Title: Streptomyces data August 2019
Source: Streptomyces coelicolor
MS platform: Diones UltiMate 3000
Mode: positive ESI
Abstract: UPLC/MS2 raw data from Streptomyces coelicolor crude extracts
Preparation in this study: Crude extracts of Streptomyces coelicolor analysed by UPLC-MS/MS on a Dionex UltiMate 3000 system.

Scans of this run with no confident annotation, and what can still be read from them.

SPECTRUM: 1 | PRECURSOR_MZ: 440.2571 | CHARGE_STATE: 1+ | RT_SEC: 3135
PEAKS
• m/z=132.937 | rel_int=4
• m/z=150.957 | rel_int=5
• m/z=175.087 | rel_int=100 | ion=C10H11N2O+
• m/z=177.066 | rel_int=89 | ion=C9H9N2O2+
• m/z=187.050 | rel_int=28 | ion=C10H7N2O2+
• m/z=201.067 | rel_int=57 | ion=C11H9N2O2+
• m/z=218.091 | rel_int=4
• m/z=219.077 | rel_int=80
• m/z=390.217 | rel_int=5
• m/z=407.226 | rel_int=19
• m/z=422.242 | rel_int=34
• m/z=440.255 | rel_int=58 | ion=C25H34N3O4+ precursor
Call: Ion formula probably C25H34N3O4+.

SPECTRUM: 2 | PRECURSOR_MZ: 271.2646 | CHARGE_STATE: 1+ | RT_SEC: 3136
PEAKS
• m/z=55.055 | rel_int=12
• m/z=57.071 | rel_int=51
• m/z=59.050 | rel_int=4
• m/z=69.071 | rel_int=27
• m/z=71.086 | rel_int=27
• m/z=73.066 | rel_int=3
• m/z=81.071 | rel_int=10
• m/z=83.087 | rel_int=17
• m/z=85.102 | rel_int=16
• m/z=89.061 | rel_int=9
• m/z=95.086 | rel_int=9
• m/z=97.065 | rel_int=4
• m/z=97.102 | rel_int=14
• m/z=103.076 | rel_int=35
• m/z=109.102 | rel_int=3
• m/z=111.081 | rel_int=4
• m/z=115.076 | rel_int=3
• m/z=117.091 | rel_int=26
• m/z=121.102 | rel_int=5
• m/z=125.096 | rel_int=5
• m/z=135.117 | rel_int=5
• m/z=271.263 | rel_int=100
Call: Low-mass fragments fit 117.091 C6H13O2+, 115.076 C6H11O2+, 103.076 C5H11O2+, 97.102 C7H13+, 89.061 C4H9O2+, 85.102 C6H13+, 71.086 C5H11+. Formula: undetermined. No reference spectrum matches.

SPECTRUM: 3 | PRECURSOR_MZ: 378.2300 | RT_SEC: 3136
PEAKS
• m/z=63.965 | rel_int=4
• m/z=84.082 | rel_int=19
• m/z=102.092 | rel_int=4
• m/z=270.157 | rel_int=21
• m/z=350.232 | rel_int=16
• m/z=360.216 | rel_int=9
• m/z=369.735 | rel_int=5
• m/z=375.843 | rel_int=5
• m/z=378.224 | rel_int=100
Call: Low-mass fragments fit 102.092 C5H12NO+, 84.082 C5H10N+. Formula: undetermined. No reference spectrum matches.

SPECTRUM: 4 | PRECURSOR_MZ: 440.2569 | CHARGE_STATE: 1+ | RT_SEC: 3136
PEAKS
• m/z=56.009 | rel_int=3
• m/z=115.933 | rel_int=3
• m/z=147.158 | rel_int=4
• m/z=175.087 | rel_int=94 | ion=C10H11N2O+
• m/z=176.071 | rel_int=7 | ion=C10H10NO2+
• m/z=177.066 | rel_int=100 | ion=C9H9N2O2+
• m/z=178.121 | rel_int=4
• m/z=182.044 | rel_int=4
• m/z=187.051 | rel_int=14 | ion=C10H7N2O2+
• m/z=201.066 | rel_int=63
• m/z=218.093 | rel_int=7 | ion=C11H12N3O2+
• m/z=219.076 | rel_int=75
• m/z=245.011 | rel_int=4
• m/z=407.229 | rel_int=17
• m/z=408.228 | rel_int=9
• m/z=422.245 | rel_int=24
• m/z=440.253 | rel_int=32 | ion=C25H34N3O4+ precursor
Call: Ion formula probably C25H34N3O4+.

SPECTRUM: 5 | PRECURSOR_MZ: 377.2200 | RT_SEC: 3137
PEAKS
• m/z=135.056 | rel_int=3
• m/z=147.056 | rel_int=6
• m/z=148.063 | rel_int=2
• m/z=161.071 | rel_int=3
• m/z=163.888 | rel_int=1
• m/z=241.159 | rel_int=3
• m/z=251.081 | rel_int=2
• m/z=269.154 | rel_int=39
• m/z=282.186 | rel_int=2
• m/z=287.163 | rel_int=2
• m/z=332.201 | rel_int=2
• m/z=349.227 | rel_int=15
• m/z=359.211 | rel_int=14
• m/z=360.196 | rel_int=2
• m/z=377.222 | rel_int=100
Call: Mass differences fit H2O to 359.211. Low-mass fragments fit 148.063 C6H6N5+, 135.056 C7H7N2O+. Formula: undetermined. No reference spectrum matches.

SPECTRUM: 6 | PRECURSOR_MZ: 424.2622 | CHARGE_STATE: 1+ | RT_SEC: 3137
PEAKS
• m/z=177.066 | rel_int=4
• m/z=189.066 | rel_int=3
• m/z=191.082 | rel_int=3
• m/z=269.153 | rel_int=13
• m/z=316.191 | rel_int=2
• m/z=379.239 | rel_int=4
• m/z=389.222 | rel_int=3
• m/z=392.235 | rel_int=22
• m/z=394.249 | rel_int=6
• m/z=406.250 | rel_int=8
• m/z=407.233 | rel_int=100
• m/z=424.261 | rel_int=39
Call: Ion formula probably C25H34N3O3+. A better scan would help confirm this.

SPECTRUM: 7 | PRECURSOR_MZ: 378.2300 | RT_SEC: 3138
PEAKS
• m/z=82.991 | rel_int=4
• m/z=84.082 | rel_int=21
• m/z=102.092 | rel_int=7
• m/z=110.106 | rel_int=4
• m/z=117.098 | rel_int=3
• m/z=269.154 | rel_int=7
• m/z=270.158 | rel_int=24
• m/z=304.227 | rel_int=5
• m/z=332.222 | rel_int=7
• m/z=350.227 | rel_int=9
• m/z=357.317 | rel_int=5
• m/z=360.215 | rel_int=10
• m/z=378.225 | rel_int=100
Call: Low-mass fragments fit 102.092 C5H12NO+, 84.082 C5H10N+. Formula: undetermined. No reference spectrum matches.

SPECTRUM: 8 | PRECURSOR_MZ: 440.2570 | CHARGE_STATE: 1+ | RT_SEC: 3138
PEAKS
• m/z=141.041 | rel_int=4
• m/z=175.087 | rel_int=100 | ion=C10H11N2O+
• m/z=177.066 | rel_int=74 | ion=C9H9N2O2+
• m/z=178.097 | rel_int=3
• m/z=187.050 | rel_int=9 | ion=C10H7N2O2+
• m/z=201.066 | rel_int=55
• m/z=218.093 | rel_int=5 | ion=C11H12N3O2+
• m/z=219.077 | rel_int=66
• m/z=222.187 | rel_int=4
• m/z=385.993 | rel_int=4
• m/z=407.231 | rel_int=9
• m/z=408.230 | rel_int=5 | ion=C24H30N3O3+ (CH4O lost)
• m/z=420.915 | rel_int=5
• m/z=422.244 | rel_int=28
• m/z=440.258 | rel_int=34 | ion=C25H34N3O4+ precursor
Call: Ion formula probably C25H34N3O4+.
